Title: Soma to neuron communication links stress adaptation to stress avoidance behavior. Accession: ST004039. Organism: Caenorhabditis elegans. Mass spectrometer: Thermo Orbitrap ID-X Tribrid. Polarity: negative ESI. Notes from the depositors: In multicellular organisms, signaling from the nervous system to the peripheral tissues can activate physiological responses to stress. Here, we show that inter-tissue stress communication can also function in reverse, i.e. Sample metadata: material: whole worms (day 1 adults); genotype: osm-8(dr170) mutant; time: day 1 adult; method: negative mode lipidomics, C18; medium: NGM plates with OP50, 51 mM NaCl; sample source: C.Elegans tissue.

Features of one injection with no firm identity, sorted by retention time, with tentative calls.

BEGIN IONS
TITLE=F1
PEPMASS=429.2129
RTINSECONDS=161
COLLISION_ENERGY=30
59.0138 999 C2H3O2-
87.0093 449 C3H3O3-
197.4363 331
93.8080 302
89.7473 289
END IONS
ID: Best ion formula, uncertain: C21H33O9-. Estimated probability 0.62. The spectrum may be mixed.

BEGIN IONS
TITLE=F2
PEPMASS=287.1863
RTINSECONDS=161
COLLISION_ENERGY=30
59.0138 999 C2H3O2-
87.0090 143 C3H3O3-
227.9732 127
203.9731 106
113.0616 92 C6H9O2-
199.0642 72
END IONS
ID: C15H27O5-; most likely C15H28O5 as [M-H]-. No structure assigned. A better scan would help confirm this. Estimated probability 0.70. The spectrum may be mixed.

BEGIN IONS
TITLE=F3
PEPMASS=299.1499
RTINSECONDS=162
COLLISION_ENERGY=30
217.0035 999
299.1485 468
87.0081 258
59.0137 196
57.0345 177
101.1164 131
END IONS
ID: Best ion formula, uncertain: C15H23O6-. This ion alone may not settle the call. The spectrum may be mixed.

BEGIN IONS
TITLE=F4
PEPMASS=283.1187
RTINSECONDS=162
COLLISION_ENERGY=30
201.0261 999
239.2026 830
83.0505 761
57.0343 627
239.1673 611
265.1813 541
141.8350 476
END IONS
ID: Best ion formula, uncertain: C14H19O6-. A better scan would help confirm this. The spectrum may be mixed.

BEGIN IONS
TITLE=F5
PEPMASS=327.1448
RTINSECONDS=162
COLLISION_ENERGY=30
59.0136 999 C2H3O2-
309.2454 869
87.0086 610 C3H3O3-
177.0862 399
END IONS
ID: Best ion formula, uncertain: C16H23O7-. A better scan would help confirm this. Estimated probability 0.77. The spectrum may be mixed.

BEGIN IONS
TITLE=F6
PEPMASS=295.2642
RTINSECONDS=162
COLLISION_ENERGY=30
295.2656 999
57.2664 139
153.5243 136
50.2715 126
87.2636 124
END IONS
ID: Best ion formula, uncertain: C19H35O2-. A better scan would help confirm this. The spectrum may be mixed.

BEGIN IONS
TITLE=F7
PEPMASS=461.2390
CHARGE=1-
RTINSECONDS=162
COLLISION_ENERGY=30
59.0138 999 C2H3O2-
164.2286 218
342.2465 199
102.9063 190
END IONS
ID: Composition C22H37O10-; not identified further. A better scan would help confirm this. Estimated probability 0.98.

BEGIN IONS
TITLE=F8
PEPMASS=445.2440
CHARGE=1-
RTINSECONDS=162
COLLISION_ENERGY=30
59.0139 999 C2H3O2-
217.1812 308 C12H25O3-
217.3062 303
261.8783 299
62.7628 290
END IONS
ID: Best ion formula, uncertain: C22H37O9-. A better scan would help confirm this. Estimated probability 0.74. The spectrum may be mixed.

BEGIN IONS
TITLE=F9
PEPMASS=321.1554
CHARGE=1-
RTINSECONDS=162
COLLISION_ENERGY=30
59.0139 999 C2H3O2-
97.0655 513 C6H9O-
158.4189 423
65.4204 360
136.8906 338
95.6674 325
END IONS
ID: Best ion formula, uncertain: C14H25O8-. Estimated probability 0.72.

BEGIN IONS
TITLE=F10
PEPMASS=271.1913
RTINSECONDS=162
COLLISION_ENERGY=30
87.0088 999 C3H3O3-
271.1931 956 C15H27O4- (precursor)
59.0139 817 C2H3O2-
225.2238 770
183.1039 638
227.1282 629 C12H19O4-
155.0721 504 C8H11O3-
113.0372 457
99.9678 419
138.9050 407
END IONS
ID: Composition C15H27O4-; not identified further. A better scan would help confirm this. Estimated probability 0.96. The spectrum may be mixed.

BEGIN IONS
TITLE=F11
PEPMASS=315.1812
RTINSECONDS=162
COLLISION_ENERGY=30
59.0138 999 C2H3O2-
87.0090 269 C3H3O3-
297.2453 210
315.1837 192 C16H27O6- (precursor)
199.7929 125
188.2229 117
152.9283 104
END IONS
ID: Best ion formula, uncertain: C16H27O6-. Estimated probability 0.65. The spectrum may be mixed.

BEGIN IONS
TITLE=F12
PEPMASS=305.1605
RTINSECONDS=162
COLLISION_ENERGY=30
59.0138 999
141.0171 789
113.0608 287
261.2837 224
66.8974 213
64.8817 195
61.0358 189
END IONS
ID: Best ion formula, uncertain: C14H25O7-. A better scan would help confirm this. Much of the strong signal is not assigned to this ion. The spectrum may be mixed.

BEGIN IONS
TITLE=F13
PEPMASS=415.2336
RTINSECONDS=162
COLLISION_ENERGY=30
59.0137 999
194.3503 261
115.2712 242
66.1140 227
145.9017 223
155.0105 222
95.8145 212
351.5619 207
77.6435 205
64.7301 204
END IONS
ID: Composition C21H35O8-; not identified further. A better scan would help confirm this. Much of the strong signal is not assigned to this ion. The spectrum may be mixed.

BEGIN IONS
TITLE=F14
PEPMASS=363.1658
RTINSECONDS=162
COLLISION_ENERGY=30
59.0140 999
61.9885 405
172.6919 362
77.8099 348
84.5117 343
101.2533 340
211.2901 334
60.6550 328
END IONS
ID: Best ion formula, uncertain: C16H27O9-. A better scan would help confirm this. Much of the strong signal is not assigned to this ion. The spectrum may be mixed.

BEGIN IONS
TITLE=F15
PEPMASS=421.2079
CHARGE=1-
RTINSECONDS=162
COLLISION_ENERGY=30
59.0140 999 C2H3O2-
79.6258 642
162.0685 621 C10H10O2-•
56.2168 618
END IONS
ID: Best ion formula, uncertain: C19H33O10-. A better scan would help confirm this. Estimated probability 0.83. The spectrum may be mixed.

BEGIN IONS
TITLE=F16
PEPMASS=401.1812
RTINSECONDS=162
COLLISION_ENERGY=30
59.0137 999 C2H3O2-
57.4485 246
84.2923 216
50.1805 215
180.5772 205
END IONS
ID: Best ion formula, uncertain: C19H29O9-. A better scan would help confirm this. Estimated probability 0.89. The spectrum may be mixed.

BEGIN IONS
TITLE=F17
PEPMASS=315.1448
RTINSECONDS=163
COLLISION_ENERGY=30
59.0139 999 C2H3O2-
297.2445 265
315.1441 260 C15H23O7- (precursor)
113.0611 176 C6H9O2-
87.0088 174 C3H3O3-
86.0051 148
END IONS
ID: Best ion formula, uncertain: C15H23O7-. A better scan would help confirm this. Estimated probability 0.82.

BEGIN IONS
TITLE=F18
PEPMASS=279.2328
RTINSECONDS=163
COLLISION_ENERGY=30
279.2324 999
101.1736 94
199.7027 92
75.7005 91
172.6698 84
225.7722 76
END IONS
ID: Best ion formula, uncertain: C18H31O2-. A better scan would help confirm this.

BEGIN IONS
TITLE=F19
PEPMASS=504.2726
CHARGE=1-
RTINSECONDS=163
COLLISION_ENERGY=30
279.2331 999 C18H31O2-
280.2354 109
61.9882 92
72.2650 74
121.2477 59
END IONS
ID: C24H43NO8P-; most likely C24H44NO8P as [M-H]-. No structure assigned. Likely class: Glycerophospholipids. A better scan would help confirm this. Estimated probability 0.71.

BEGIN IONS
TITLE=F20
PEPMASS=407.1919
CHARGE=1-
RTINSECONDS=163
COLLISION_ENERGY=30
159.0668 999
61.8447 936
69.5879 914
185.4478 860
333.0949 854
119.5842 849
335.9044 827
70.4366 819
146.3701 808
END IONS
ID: Best ion formula, uncertain: C18H31O10-. Much of the strong signal is not assigned to this ion.

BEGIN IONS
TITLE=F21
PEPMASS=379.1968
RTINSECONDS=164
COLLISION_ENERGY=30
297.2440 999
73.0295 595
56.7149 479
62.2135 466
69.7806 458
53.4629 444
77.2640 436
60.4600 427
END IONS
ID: Best ion formula, uncertain: C17H31O9-. A better scan would help confirm this. Much of the strong signal is not assigned to this ion. The spectrum may be mixed.

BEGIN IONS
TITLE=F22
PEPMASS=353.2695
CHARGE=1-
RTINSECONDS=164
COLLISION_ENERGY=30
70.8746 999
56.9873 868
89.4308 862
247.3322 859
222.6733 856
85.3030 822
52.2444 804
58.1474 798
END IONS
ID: Composition C21H37O4-; not identified further. A better scan would help confirm this. Much of the strong signal is not assigned to this ion. The spectrum may be mixed.

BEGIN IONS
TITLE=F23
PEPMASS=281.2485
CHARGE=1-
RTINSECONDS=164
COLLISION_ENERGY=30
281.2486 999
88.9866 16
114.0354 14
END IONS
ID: Composition C18H33O2-; not identified further. A better scan would help confirm this.

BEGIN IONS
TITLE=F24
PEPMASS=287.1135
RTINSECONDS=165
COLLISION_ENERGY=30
59.0139 999 C2H3O2-
287.1145 331 C13H19O7- (precursor)
52.3361 144
255.7349 140
55.3102 115
236.4003 105
END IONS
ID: C13H19O7-; most likely C13H20O7 as [M-H]-. No structure assigned. A better scan would help confirm this. Estimated probability 0.72. The spectrum may be mixed.

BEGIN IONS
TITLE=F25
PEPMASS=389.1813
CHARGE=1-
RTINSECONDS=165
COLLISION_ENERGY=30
59.0138 999 C2H3O2-
63.4329 70
END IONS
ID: Composition C18H29O9-; not identified further. A better scan would help confirm this. Estimated probability 0.96. The spectrum may be mixed.

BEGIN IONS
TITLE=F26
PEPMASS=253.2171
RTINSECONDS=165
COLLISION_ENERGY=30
253.2170 999 C16H29O2- (precursor)
209.1550 442 C13H21O2-
90.4468 104
50.7822 99
177.2702 95
50.6364 95
END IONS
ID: Composition C16H29O2-; not identified further. A better scan would help confirm this. Estimated probability 0.98. The spectrum may be mixed.

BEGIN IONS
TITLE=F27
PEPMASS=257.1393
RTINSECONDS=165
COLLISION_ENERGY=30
257.1405 999 C13H21O5- (precursor)
87.0091 796 C3H3O3-
153.0927 553 C9H13O2-
115.0406 336 C5H7O3-
139.8455 310
73.0297 276 C3H5O2-
91.9603 264
188.0648 258
END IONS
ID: Best ion formula, uncertain: C13H21O5-. Estimated probability 0.70. The spectrum may be mixed.

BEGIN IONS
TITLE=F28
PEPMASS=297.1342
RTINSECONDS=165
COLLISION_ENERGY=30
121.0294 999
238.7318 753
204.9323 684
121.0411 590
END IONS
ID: Best ion formula, uncertain: C15H21O6-. A better scan would help confirm this. The spectrum may be mixed.

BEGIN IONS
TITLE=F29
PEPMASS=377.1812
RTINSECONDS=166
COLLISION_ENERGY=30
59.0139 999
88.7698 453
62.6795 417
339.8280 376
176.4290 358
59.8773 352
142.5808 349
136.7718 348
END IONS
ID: Best ion formula, uncertain: C17H29O9-. A better scan would help confirm this. Much of the strong signal is not assigned to this ion. The spectrum may be mixed.
